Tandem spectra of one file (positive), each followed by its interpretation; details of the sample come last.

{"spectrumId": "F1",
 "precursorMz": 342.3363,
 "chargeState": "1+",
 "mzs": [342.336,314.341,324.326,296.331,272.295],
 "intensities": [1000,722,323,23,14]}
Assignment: C21H44NO2+; most likely C21H43NO2 as [M+H]+. No structure assigned. Retention time: 33.5 min.
Peaks:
m/z 342.336 precursor
m/z 324.326 C21H42NO+ (H2O lost)
m/z 314.341 C20H44NO+ (CO lost)

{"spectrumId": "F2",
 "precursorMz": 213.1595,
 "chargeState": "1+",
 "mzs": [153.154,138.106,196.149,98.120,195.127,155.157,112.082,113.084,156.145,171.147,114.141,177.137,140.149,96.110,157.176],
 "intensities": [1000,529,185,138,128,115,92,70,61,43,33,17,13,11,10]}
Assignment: Best ion formula, uncertain: C11H21N2O2+. Much of the strong signal is not assigned to this ion. Retention time: 33.5 min.

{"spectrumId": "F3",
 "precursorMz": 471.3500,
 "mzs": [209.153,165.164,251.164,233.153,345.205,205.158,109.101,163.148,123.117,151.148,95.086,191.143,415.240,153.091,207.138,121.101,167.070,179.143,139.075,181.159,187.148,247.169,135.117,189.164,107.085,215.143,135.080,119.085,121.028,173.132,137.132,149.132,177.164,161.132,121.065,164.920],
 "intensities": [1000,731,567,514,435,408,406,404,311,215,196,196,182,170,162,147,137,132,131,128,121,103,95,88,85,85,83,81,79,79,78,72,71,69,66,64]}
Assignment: C30H47O4+; most likely C30H46O4 as [M+H]+. No structure assigned. Retention time: 33.7 min.
Peaks:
m/z 345.205 C21H29O4+ (C9H18 lost)
m/z 251.164 C15H23O3+
m/z 247.169 C16H23O2+
m/z 233.153 C15H21O2+
m/z 215.143 C15H19O+
m/z 209.153 C13H21O2+
m/z 207.138 C13H19O2+
m/z 205.158 C14H21O+
m/z 191.143 C13H19O+
m/z 189.164 C14H21+
m/z 187.148 C14H19+
m/z 181.159 C12H21O+
m/z 179.143 C12H19O+
m/z 177.164 C13H21+
m/z 173.132 C13H17+
m/z 167.070 C9H11O3+
m/z 165.164 C12H21+
m/z 163.148 C12H19+
m/z 161.132 C12H17+
m/z 153.091 C9H13O2+
m/z 151.148 C11H19+
m/z 149.132 C11H17+
m/z 139.075 C8H11O2+
m/z 137.132 C10H17+
m/z 135.117 C10H15+
m/z 135.080 C9H11O+
m/z 123.117 C9H15+
m/z 121.101 C9H13+
m/z 121.065 C8H9O+
m/z 121.028 C7H5O2+
m/z 119.085 C9H11+
m/z 109.101 C8H13+
m/z 107.085 C8H11+
m/z 95.086 C7H11+

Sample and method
Sample origin: Homo sapiens
MS platform: LTQ Orbitrap Velos
Preparation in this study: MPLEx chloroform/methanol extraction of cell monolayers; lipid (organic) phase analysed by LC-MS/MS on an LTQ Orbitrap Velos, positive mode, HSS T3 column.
Treatment: icMERS-CoV infection
Time: 0 h
Material: primary human airway epithelial cells
Method: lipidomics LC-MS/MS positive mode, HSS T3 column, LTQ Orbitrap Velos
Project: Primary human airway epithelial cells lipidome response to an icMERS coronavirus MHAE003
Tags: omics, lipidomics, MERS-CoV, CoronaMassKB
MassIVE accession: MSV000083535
